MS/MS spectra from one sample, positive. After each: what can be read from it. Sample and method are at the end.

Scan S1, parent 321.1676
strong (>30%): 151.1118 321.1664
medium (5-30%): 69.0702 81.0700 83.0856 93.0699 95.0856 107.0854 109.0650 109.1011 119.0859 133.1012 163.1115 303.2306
Best ion formula, uncertain: C16H26NaO5+. This ion alone may not settle the call. Retention time: 5.2 min.
Fragment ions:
- 69.0702: C5H9+
- 81.0700: C6H9+
- 83.0856: C6H11+
- 93.0699: C7H9+
- 95.0856: C7H11+
- 107.0854: C8H11+
- 109.0650: C7H9O+
- 109.1011: C8H13+
- 119.0859: C9H11+
- 133.1012: C10H13+ loss of C6H13NaO5
- 151.1118: C10H15O+ loss of C6H11NaO4
- 163.1115: C11H15O+ loss of C5H11NaO4
- 321.1664: C16H26NaO5+ precursor

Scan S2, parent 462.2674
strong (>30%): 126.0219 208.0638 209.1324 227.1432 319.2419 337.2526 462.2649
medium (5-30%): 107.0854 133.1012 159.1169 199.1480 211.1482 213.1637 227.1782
Best ion formula, uncertain: C26H40NO4S+. Retention time: 5.1 min.
Fragment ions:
- 107.0854: C8H11+
- 126.0219: C2H8NO3S+
- 133.1012: C10H13+
- 159.1169: C12H15+
- 199.1480: C15H19+
- 208.0638: C7H14NO4S+
- 209.1324: C16H17+
- 211.1482: C16H19+
- 213.1637: C16H21+
- 227.1432: C16H19O+
- 319.2419: C24H31+ loss of C2H9NO4S
- 337.2526: C24H33O+ loss of C2H7NO3S
- 462.2649: C26H40NO4S+ precursor

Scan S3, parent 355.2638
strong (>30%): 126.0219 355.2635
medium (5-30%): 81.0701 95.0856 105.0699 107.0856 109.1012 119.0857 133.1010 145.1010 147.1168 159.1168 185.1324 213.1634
Composition C24H35O2+; not identified further. Likely class: Steroids and steroid derivatives. Retention time: 5.1 min.
Fragment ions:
- 81.0701: C6H9+
- 95.0856: C7H11+
- 105.0699: C8H9+
- 107.0856: C8H11+
- 109.1012: C8H13+
- 119.0857: C9H11+
- 133.1010: C10H13+
- 145.1010: C11H13+
- 147.1168: C11H15+
- 159.1168: C12H15+ loss of C12H20O2
- 185.1324: C14H17+ loss of C10H18O2
- 213.1634: C16H21+ loss of C8H14O2
- 355.2635: C24H35O2+ precursor
Possible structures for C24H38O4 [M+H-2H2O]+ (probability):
- Apocholic acid, CC(CCC(=O)O)C1CCC2=C3CCC4CC(O)CCC4(C)C3CC(O)C21C (0.33)
- CC(CCC(=O)O)C1CCC2C3C(O)CC4CCC=CC4(C)C3CC(O)C12C (0.11)
- not listed (0.56)

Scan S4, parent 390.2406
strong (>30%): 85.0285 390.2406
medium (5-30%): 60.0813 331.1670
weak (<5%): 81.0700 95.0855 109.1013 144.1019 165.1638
Best ion formula, uncertain: C19H37NO5P+. This ion alone may not settle the call. Retention time: 5.5 min.
Fragment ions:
- 60.0813: C3H10N+
- 85.0285: C4H5O2+
- 95.0855: C7H11+
- 331.1670: C16H28O5P+ loss of C3H9N
- 390.2406: C19H37NO5P+ precursor

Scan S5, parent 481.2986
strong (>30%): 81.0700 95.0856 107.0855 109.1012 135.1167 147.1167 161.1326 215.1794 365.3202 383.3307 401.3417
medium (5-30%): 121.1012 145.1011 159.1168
C27H45O5S+; most likely C27H48O7S as [M+H-2H2O]+. No structure assigned. Likely class: Steroids and steroid derivatives. Retention time: 5.1 min.
Fragment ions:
- 81.0700: C6H9+
- 95.0856: C7H11+
- 107.0855: C8H11+
- 109.1012: C8H13+
- 121.1012: C9H13+
- 135.1167: C10H15+
- 145.1011: C11H13+
- 147.1167: C11H15+
- 159.1168: C12H15+
- 161.1326: C12H17+
- 215.1794: C16H23+
- 383.3307: C27H43O+ loss of H2O4S
- 401.3417: C27H45O2+ loss of SO3

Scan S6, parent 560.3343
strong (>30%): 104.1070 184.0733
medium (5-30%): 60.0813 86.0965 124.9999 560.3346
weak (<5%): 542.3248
C28H51NO8P+; most likely C28H50NO8P as [M+H]+. No structure assigned. Likely class: Glycerophospholipids. Retention time: 5.1 min.
Fragment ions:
- 60.0813: C3H10N+
- 86.0965: C5H12N+
- 104.1070: C5H14NO+
- 124.9999: C2H6O4P+
- 184.0733: C5H15NO4P+
- 560.3346: C28H51NO8P+ precursor

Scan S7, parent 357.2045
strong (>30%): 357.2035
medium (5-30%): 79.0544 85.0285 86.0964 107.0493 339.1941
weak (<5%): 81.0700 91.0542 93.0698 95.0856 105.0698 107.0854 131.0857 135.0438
Neutral losses: H2O to 339.1941. Small ions: 131.0857 C10H11+, 107.0854 C8H11+, 107.0493 C7H7O+, 105.0698 C8H9+, 95.0856 C7H11+, 93.0698 C7H9+, 91.0542 C7H7+, 86.0964 C5H12N+, 85.0285 C4H5O2+, 81.0700 C6H9+, 79.0544 C6H7+. Possible markers: 91.0542 (benzyl or tropylium), 86.0964 (leucine or isoleucine immonium). Retention time: 5.3 min.

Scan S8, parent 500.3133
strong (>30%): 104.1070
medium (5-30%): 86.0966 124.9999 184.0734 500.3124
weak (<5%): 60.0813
Composition C26H47NO6P+; not identified further. Likely class: Glycerophospholipids. Retention time: 5.5 min.
Fragment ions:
- 60.0813: C3H10N+
- 86.0966: C5H12N+
- 104.1070: C5H14NO+
- 124.9999: C2H6O4P+
- 184.0734: C5H15NO4P+
- 500.3124: C26H47NO6P+ precursor

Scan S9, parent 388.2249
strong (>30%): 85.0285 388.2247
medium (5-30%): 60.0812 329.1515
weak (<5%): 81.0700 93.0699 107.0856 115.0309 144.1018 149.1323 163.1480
Formula candidates: C19H35NO5P+ 0.18. Small ions: 85.0285 C4H5O2+, 60.0812 C3H10N+. Possible markers: 85.0285 (the acylcarnitine marker). Retention time: 5.4 min.

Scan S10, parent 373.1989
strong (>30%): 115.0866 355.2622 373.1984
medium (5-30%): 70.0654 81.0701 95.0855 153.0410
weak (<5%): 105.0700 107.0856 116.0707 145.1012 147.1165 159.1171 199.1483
Small ions: 159.1171 C12H15+, 147.1165 C11H15+, 145.1012 C11H13+, 116.0707 C5H10NO2+, 115.0866 C5H11N2O+, 107.0856 C8H11+, 105.0700 C8H9+, 95.0855 C7H11+, 81.0701 C6H9+, 70.0654 C4H8N+. Possible markers: 70.0654 (proline immonium). Retention time: 5.2 min.

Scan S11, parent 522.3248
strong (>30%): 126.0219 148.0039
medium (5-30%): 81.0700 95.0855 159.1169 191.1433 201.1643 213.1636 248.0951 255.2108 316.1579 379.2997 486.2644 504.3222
Composition C29H48NO5S+; not identified further. Likely class: Steroids and steroid derivatives. A better scan would help confirm this. Retention time: 5.1 min.
Fragment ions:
- 81.0700: C6H9+
- 95.0855: C7H11+
- 126.0219: C2H8NO3S+
- 159.1169: C12H15+
- 191.1433: C13H19O+
- 201.1643: C15H21+
- 213.1636: C16H21+
- 248.0951: C10H18NO4S+
- 255.2108: C19H27+
- 316.1579: C15H26NO4S+
- 379.2997: C27H39O+ loss of C2H9NO4S

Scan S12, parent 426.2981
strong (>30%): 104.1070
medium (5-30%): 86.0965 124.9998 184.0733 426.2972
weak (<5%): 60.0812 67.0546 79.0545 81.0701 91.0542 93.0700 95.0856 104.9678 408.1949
A weak lead: LPC O-12:0, C20H44NO6P, [M+H]+. Retention time: 5.2 min.
Fragment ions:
- 67.0546: C5H7+
- 81.0701: C6H9+
- 86.0965: C5H12N+
- 104.1070: C5H14NO+
- 124.9998: C2H6O4P+
- 184.0733: C5H15NO4P+
- 426.2972: C20H45NO6P+ precursor

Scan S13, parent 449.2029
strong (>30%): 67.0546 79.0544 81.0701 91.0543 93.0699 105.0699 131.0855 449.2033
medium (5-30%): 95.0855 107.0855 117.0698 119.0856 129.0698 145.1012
Formula candidates: C21H29N4O7+ 0.37. Small ions: 145.1012 C11H13+, 131.0855 C10H11+, 129.0698 C10H9+, 119.0856 C9H11+, 117.0698 C9H9+, 107.0855 C8H11+, 105.0699 C8H9+, 95.0855 C7H11+, 93.0699 C7H9+, 91.0543 C7H7+, 81.0701 C6H9+, 79.0544 C6H7+, 67.0546 C5H7+. Possible markers: 91.0543 (benzyl or tropylium). Retention time: 5.4 min.

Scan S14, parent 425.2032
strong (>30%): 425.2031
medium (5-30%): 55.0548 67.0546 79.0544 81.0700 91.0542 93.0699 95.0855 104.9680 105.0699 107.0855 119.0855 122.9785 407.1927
Formula candidates: C19H29N4O7+ 0.62. Top candidate: [M+H]+ of C19H28N4O7. Under C19H29N4O7+: assigned ions: 407.1927 C19H27N4O6+, 119.0855 C9H11+, 107.0855 C8H11+, 105.0699 C8H9+, 95.0855 C7H11+, 93.0699 C7H9+, 91.0542 C7H7+, 81.0700 C6H9+, 79.0544 C6H7+, 67.0546 C5H7+, 55.0548 C4H7+. Neutral losses: H2O to 407.1927. Retention time: 5.2 min.

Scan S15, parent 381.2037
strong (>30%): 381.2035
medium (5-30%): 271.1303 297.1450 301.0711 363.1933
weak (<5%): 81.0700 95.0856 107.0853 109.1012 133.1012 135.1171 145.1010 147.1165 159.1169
C22H30NaO4+; most likely C22H30O4 as [M+Na]+. No structure assigned. Retention time: 5.5 min.
Fragment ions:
- 81.0700: C6H9+
- 95.0856: C7H11+
- 107.0853: C8H11+
- 109.1012: C8H13+
- 133.1012: C10H13+
- 135.1171: C10H15+
- 145.1010: C11H13+
- 147.1165: C11H15+
- 159.1169: C12H15+
- 271.1303: C15H20NaO3+ loss of C7H10O
- 363.1933: C22H28NaO3+ loss of H2O
- 381.2035: C22H30NaO4+ precursor

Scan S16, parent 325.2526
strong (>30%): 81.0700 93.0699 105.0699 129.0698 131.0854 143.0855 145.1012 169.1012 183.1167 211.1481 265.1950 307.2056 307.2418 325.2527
Composition C23H33O+; not identified further. Retention time: 5.2 min.
Fragment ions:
- 81.0700: C6H9+
- 93.0699: C7H9+
- 105.0699: C8H9+
- 129.0698: C10H9+ loss of C13H24O
- 131.0854: C10H11+ loss of C13H22O
- 143.0855: C11H11+ loss of C12H22O
- 145.1012: C11H13+ loss of C12H20O
- 169.1012: C13H13+ loss of C10H20O
- 183.1167: C14H15+ loss of C9H18O
- 211.1481: C16H19+ loss of C7H14O
- 265.1950: C20H25+ loss of C3H8O
- 307.2418: C23H31+ loss of H2O
- 325.2527: C23H33O+ precursor

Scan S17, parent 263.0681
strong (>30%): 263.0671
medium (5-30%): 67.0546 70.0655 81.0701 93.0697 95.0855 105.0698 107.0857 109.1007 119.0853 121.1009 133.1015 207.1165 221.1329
Small ions: 121.1009 C9H13+, 119.0853 C9H11+, 109.1007 C8H13+, 107.0857 C8H11+, 105.0698 C8H9+, 95.0855 C7H11+, 93.0697 C7H9+, 81.0701 C6H9+, 70.0655 C4H8N+, 67.0546 C5H7+. Possible markers: 70.0655 (proline immonium). Retention time: 5.2 min.

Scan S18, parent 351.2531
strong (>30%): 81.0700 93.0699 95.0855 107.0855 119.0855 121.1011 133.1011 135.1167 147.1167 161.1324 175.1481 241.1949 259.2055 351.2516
Likely the lipid MG 18:4 (C21H34O4, [M+H]+). Retention time: 5.3 min.
Fragment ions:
- 81.0700: C6H9+
- 93.0699: C7H9+
- 95.0855: C7H11+
- 107.0855: C8H11+
- 119.0855: C9H11+
- 121.1011: C9H13+
- 133.1011: C10H13+
- 135.1167: C10H15+
- 147.1167: C11H15+
- 161.1324: C12H17+ loss of C9H18O4
- 175.1481: C13H19+ loss of C8H16O4
- 241.1949: C18H25+ loss of C3H10O4
- 259.2055: C18H27O+ loss of C3H8O3
- 351.2516: C21H35O4+ precursor

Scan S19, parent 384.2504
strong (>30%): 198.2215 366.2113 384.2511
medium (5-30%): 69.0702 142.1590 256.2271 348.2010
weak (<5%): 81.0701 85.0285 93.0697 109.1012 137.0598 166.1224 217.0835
Small ions: 142.1590 C9H20N+, 69.0702 C5H9+. Retention time: 5.5 min.

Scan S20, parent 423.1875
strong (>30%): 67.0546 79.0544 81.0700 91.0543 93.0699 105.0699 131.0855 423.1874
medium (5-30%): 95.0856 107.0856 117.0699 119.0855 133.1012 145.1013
Formula candidates: C19H27N4O7+ 0.73. Top candidate: [M+H]+ of C19H26N4O7. Under C19H27N4O7+: main product ions: 145.1013 C11H13+, 133.1012 C10H13+, 131.0855 C10H11+, 119.0855 C9H11+, 117.0699 C9H9+, 107.0856 C8H11+, 105.0699 C8H9+, 95.0856 C7H11+, 93.0699 C7H9+, 91.0543 C7H7+, 81.0700 C6H9+, 79.0544 C6H7+, 67.0546 C5H7+. Retention time: 5.1 min.

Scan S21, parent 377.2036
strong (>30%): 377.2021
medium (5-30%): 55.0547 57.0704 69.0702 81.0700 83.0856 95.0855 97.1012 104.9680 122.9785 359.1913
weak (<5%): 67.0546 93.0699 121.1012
Small ions: 121.1012 C9H13+, 97.1012 C7H13+, 95.0855 C7H11+, 93.0699 C7H9+, 83.0856 C6H11+, 81.0700 C6H9+, 69.0702 C5H9+, 67.0546 C5H7+, 57.0704 C4H9+, 55.0547 C4H7+. Retention time: 5.1 min.

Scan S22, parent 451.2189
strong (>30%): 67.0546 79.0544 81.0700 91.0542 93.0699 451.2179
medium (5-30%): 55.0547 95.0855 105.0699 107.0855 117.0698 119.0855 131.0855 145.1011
Formula candidates: C21H31N4O7+ 0.72. Top candidate: [M+H]+ of C21H30N4O7. Under C21H31N4O7+: main product ions: 145.1011 C11H13+, 131.0855 C10H11+, 119.0855 C9H11+, 117.0698 C9H9+, 107.0855 C8H11+, 105.0699 C8H9+, 95.0855 C7H11+, 93.0699 C7H9+, 91.0542 C7H7+, 81.0700 C6H9+, 79.0544 C6H7+, 67.0546 C5H7+, 55.0547 C4H7+. Retention time: 5.5 min.

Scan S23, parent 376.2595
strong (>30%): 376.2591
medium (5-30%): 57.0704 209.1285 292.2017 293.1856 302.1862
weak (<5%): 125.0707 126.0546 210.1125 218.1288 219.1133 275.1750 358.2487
[M+H]+ of C21H33N3O3, probably CC(C)(C)C(=O)Nc1cc(NC(=O)C(C)(C)C)cc(NC(=O)C(C)(C)C)c1. Likely class: Benzene and substituted derivatives. Retention time: 5.4 min.
Fragment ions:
- 57.0704: C4H9+ from *C(C)(C)C
- 126.0546: C6H8NO2+
- 209.1285: C11H17N2O2+ loss of C10H17NO
- 210.1125: C11H16NO3+ loss of C10H18N2
- 218.1288: C12H16N3O+ loss of C9H18O2
- 219.1133: C12H15N2O2+ loss of C9H19NO
- 275.1750: C16H23N2O2+ from *c1cc(NC(=O)C(C)(C)C)cc(NC(=O)C(C)(C)C)c1
- 292.2017: C16H26N3O2+ from *Nc1cc(NC(=O)C(C)(C)C)cc(NC(=O)C(C)(C)C)c1
- 293.1856: C16H25N2O3+ loss of C5H9N
- 302.1862: C17H24N3O2+ loss of C4H10O
- 358.2487: C21H32N3O2+ loss of H2O
- 376.2591: C21H34N3O3+ precursor
Possible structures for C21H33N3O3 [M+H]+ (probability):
- CC(C)(C)C(=O)Nc1cc(NC(=O)C(C)(C)C)cc(NC(=O)C(C)(C)C)c1 (0.75)
- not listed (0.25)

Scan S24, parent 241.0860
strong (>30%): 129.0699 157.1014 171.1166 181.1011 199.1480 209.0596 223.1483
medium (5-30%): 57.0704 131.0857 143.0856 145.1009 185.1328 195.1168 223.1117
Best ion formula, uncertain: C15H13O3+. Retention time: 5.2 min.
Fragment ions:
- 129.0699: C10H9+ loss of C5H4O3
- 143.0856: C11H11+ loss of C4H2O3
- 157.1014: C12H13+ loss of C3O3
- 209.0596: C14H9O2+ loss of CH4O

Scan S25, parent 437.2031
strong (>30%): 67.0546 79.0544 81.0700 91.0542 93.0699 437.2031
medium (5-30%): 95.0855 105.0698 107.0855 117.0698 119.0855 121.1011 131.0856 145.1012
Formula candidates: C19H33O11+ 0.40. Small ions: 145.1012 C11H13+, 131.0856 C10H11+, 121.1011 C9H13+, 119.0855 C9H11+, 117.0698 C9H9+, 107.0855 C8H11+, 105.0698 C8H9+, 95.0855 C7H11+, 93.0699 C7H9+, 91.0542 C7H7+, 81.0700 C6H9+, 79.0544 C6H7+, 67.0546 C5H7+. Possible markers: 91.0542 (benzyl or tropylium). Retention time: 5.3 min.

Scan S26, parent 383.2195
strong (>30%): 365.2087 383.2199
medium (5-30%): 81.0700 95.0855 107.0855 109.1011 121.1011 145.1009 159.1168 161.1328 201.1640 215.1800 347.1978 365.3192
Best ion formula, uncertain: C24H31O4+. Retention time: 5.3 min.

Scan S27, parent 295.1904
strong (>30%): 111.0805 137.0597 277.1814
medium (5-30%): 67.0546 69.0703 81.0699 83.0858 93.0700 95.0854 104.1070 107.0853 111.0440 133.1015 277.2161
Small ions: 137.0597 C8H9O2+, 133.1015 C10H13+, 111.0805 C7H11O+, 111.0440 C6H7O2+, 107.0853 C8H11+, 104.1070 C5H14NO+, 95.0854 C7H11+, 93.0700 C7H9+, 83.0858 C6H11+, 81.0699 C6H9+, 69.0703 C5H9+, 67.0546 C5H7+. Possible markers: 104.1070 (choline). Retention time: 5.1 min.

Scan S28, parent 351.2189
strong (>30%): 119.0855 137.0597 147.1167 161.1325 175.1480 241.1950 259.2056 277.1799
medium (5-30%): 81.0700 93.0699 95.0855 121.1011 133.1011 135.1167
Small ions: 161.1325 C12H17+, 147.1167 C11H15+, 137.0597 C8H9O2+, 135.1167 C10H15+, 133.1011 C10H13+, 121.1011 C9H13+, 119.0855 C9H11+, 95.0855 C7H11+, 93.0699 C7H9+, 81.0700 C6H9+. Retention time: 5.4 min.

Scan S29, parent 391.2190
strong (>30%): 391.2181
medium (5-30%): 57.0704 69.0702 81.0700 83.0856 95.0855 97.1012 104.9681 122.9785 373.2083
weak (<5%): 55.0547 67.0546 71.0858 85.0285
Neutral losses: H2O to 373.2083. Small ions: 97.1012 C7H13+, 95.0855 C7H11+, 85.0285 C4H5O2+, 83.0856 C6H11+, 81.0700 C6H9+, 71.0858 C5H11+, 69.0702 C5H9+, 67.0546 C5H7+, 57.0704 C4H9+, 55.0547 C4H7+. Retention time: 5.4 min.

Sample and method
Source given for the study: environmental samples
Mass spectrometer: Q Exactive
Method: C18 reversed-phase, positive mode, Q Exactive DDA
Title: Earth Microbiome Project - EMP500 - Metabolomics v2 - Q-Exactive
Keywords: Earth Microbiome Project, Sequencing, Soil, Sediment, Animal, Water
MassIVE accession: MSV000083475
